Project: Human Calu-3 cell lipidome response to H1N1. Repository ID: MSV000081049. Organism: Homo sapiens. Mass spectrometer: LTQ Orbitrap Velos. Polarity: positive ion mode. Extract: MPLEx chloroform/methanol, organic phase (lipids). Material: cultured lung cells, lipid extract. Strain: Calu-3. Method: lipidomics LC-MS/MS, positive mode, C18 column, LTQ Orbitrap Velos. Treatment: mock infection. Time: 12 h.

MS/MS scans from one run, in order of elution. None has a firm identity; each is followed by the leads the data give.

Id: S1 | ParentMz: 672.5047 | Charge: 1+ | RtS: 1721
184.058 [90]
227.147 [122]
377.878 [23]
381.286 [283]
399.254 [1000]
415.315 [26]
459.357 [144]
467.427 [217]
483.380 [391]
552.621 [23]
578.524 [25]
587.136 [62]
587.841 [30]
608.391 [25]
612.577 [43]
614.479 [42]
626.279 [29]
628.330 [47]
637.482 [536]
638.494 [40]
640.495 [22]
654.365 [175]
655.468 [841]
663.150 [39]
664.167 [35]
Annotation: The ion is C37H70NO9+. This scan alone may not settle the call.

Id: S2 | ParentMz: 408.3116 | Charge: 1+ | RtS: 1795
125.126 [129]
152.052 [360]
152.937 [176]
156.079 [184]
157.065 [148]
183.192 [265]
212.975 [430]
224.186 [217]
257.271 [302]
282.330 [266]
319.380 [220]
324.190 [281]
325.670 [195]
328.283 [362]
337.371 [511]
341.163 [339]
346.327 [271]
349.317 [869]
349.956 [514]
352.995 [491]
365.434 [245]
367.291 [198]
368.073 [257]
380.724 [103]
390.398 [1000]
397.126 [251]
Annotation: Tentative composition C24H42NO4+.

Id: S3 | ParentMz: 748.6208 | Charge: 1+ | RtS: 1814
184.001 [1000] C3H7NO6P+
185.124 [151]
266.165 [60]
388.119 [32]
436.171 [31]
463.236 [42]
464.320 [29]
492.516 [36]
506.346 [29]
508.403 [59]
530.508 [28]
538.022 [37]
586.325 [28]
607.117 [68]
647.664 [33]
651.576 [116]
685.531 [27]
690.270 [36]
692.694 [28]
693.447 [39]
702.551 [67]
710.372 [65]
712.530 [27]
729.587 [49]
730.602 [306]
731.469 [108]
732.462 [48]
738.827 [46]
Annotation: Tentative composition C42H87NO7P+.

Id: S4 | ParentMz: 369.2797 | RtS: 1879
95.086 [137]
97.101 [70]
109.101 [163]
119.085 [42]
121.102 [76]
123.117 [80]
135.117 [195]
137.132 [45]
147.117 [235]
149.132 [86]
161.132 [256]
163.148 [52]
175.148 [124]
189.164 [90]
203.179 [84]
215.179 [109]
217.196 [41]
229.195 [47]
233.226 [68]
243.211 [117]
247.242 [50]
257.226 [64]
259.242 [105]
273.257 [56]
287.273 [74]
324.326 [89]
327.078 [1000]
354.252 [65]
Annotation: By mass alone: 163.148 C12H19+, 161.132 C12H17+, 149.132 C11H17+, 147.117 C11H15+, 135.117 C10H15+, 123.117 C9H15+, 121.102 C9H13+, 109.101 C8H13+, 97.101 C7H13+, 95.086 C7H11+. No confident formula. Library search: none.

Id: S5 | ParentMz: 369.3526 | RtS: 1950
95.086 [45] C7H11+
109.101 [51] C8H13+
123.117 [35] C9H15+
135.117 [39] C10H15+
137.133 [18] C10H17+
147.117 [51] C11H15+
149.133 [47] C11H17+
161.133 [96] C12H17+
163.148 [46] C12H19+
175.148 [77] C13H19+
189.164 [39] C14H21+
201.164 [17] C15H21+
203.180 [32] C15H23+
205.195 [19] C15H25+
215.180 [34] C16H23+
217.195 [29] C16H25+
219.211 [18] C16H27+
229.195 [25] C17H25+
233.227 [28] C17H29+
243.211 [49] C18H27+
247.242 [19] C18H31+
257.227 [33] C19H29+
259.242 [27] C19H31+
273.257 [21] C20H33+ (loss of C7H12)
287.275 [18] C21H35+ (loss of C6H10)
324.326 [182]
327.078 [189]
369.353 [1000] precursor
Annotation: The ion is C27H45+. Likely class: Steroids and steroid derivatives.

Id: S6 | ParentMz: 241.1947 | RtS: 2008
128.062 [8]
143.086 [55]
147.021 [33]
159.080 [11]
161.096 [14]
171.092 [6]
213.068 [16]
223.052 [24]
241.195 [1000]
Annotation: By mass alone: 143.086 C11H11+. No confident formula. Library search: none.

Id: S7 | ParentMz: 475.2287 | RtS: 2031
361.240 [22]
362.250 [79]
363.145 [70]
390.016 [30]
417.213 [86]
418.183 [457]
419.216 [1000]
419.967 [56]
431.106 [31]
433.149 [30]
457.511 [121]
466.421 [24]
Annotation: Formula candidates: C21H35N2O10+ (score 0.22, explains 51%). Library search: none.

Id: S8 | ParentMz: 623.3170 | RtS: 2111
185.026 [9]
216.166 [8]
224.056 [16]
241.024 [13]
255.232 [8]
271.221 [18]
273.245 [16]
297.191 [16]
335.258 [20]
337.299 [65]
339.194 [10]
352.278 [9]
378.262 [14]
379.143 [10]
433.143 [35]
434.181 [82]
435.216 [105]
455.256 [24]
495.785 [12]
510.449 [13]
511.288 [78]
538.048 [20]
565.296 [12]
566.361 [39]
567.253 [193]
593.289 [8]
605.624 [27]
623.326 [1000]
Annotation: Tentative composition C33H51O7P2+. The selected precursor is its M+2 isotope peak.

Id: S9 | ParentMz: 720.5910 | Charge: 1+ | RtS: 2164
184.001 [1000] C3H7NO6P+
364.323 [31]
478.369 [34]
485.303 [29]
542.521 [25]
579.612 [62]
591.510 [22]
622.365 [38]
623.461 [64]
635.453 [40]
652.274 [22]
660.179 [57]
664.223 [72]
675.410 [34]
677.496 [26]
693.788 [25]
702.667 [158]
703.458 [103]
710.580 [31]
Annotation: Tentative composition C40H83NO7P+. Likely class: Glycerophospholipids.

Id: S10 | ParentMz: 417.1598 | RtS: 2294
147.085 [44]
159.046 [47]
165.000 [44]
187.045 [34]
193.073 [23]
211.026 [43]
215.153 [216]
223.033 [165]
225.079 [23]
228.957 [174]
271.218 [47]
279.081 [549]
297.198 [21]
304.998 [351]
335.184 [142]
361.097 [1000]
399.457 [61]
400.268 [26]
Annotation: Tentative composition C19H31O6P2+. This scan alone may not settle the call.

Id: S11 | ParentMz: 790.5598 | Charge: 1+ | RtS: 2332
166.087 [53] C9H12NO2+
184.048 [559]
185.044 [174] C8H9O5+
217.027 [125] C8H10O5P+
308.360 [45]
354.108 [93]
355.182 [79]
435.196 [127]
505.390 [67] C31H53O5+
506.183 [85]
524.357 [184] C29H50NO7+
562.656 [57]
566.240 [93]
591.391 [88]
593.479 [101] C36H65O6+
605.580 [677]
649.693 [213]
692.655 [171]
730.401 [49]
731.526 [1000] C40H76O9P+ (loss of C2H5NO)
732.937 [56]
733.559 [54]
744.964 [94]
747.568 [63]
754.646 [85]
762.725 [49]
772.698 [682]
773.562 [206]
Annotation: Tentative composition C42H81NO10P+.

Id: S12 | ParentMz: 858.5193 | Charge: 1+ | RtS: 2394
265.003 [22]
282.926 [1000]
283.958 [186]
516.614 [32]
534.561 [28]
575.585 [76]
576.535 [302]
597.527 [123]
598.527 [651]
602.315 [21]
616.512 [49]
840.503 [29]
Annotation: Tentative composition C43H79NaO13P+. The selected precursor is its M+1 isotope peak.

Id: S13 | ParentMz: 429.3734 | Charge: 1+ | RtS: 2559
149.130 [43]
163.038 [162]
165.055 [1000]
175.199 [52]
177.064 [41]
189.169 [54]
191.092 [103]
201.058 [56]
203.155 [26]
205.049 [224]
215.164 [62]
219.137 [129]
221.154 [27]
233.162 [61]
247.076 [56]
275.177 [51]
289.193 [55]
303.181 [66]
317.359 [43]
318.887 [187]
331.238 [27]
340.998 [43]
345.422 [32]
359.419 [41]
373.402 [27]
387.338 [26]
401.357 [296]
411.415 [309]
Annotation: Tentative composition C29H49O2+. This scan alone may not settle the call. Much of the strong signal is not assigned to this ion.

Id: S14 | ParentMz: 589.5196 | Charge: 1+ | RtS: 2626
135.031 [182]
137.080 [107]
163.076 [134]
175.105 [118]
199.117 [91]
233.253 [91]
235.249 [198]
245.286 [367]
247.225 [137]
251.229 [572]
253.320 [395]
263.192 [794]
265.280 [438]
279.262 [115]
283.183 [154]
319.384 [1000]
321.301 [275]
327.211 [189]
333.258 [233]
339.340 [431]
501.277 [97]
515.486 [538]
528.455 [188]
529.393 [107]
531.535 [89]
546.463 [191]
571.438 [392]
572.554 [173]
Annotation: The ion is C38H69O4+. This scan alone may not settle the call.

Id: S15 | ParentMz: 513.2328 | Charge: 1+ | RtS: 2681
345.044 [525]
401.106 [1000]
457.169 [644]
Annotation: Losses from the precursor: C4H8 to 457.169. Formula candidates: C25H37O11+ (score 0.67, explains 91%). If right, neutral C25H36O11, [M+H]+. If C25H37O11+: main product ions: 457.169 C21H29O11+, 401.106 C17H21O11+, 345.044 C13H13O11+. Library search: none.

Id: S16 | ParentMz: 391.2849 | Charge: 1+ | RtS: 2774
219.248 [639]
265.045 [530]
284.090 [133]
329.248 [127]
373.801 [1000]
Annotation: Tentative composition C24H39O4+.

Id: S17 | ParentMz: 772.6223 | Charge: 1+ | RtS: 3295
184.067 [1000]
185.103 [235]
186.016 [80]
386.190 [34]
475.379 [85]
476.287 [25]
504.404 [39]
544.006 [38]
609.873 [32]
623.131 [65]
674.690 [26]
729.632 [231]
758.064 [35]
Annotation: Tentative composition C44H87NO7P+. Much of the strong signal is not assigned to this ion.

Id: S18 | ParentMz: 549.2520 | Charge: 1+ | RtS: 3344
147.020 [30]
159.021 [23]
159.080 [280] C11H11O+
175.112 [33]
187.112 [100] C13H15O+
187.148 [34]
193.041 [93]
205.041 [41]
215.143 [1000] C15H19O+
223.052 [514] C11H12O3P+
225.067 [82] C11H14O3P+
227.083 [51] C11H16O3P+
239.083 [27]
241.062 [119]
271.205 [60] C19H27O+
279.114 [783] C15H20O3P+
281.129 [28]
287.023 [60] C11H13O5P2+
297.125 [151]
335.177 [36]
343.086 [300] C15H21O5P2+
361.096 [39]
381.065 [56] C17H19O6P2+
399.147 [27]
437.128 [90] C21H27O6P2+
493.190 [169] C25H35O6P2+ (loss of C4H8)
531.242 [27]
549.253 [269] precursor
Annotation: [M+H]+ of C29H42O6P2; a weak lead is CC(C)(C)c1ccc(OP2OCC3(COP(Oc4ccccc4C(C)(C)C)OC3)CO2)c(C(C)(C)C)c1 or something close to it. Likely class: Benzene and substituted derivatives.
Candidates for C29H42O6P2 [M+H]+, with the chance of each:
CC(C)(C)c1ccc(OP2OCC3(CO2)COP(Oc2ccc(C(C)(C)C)cc2C(C)(C)C)OC3)cc1 (0.30)
CC(C)(C)c1ccc(OP2OCC3(COP(Oc4ccccc4C(C)(C)C)OC3)CO2)c(C(C)(C)C)c1 (0.30)
other (0.40)

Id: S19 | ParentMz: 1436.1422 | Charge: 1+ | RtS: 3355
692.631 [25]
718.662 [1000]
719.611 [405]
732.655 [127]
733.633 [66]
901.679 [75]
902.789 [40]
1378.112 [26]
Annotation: Tentative composition C80H161N2O14P2+. This ion alone may not settle the call. Much of the strong signal is not assigned to this ion.
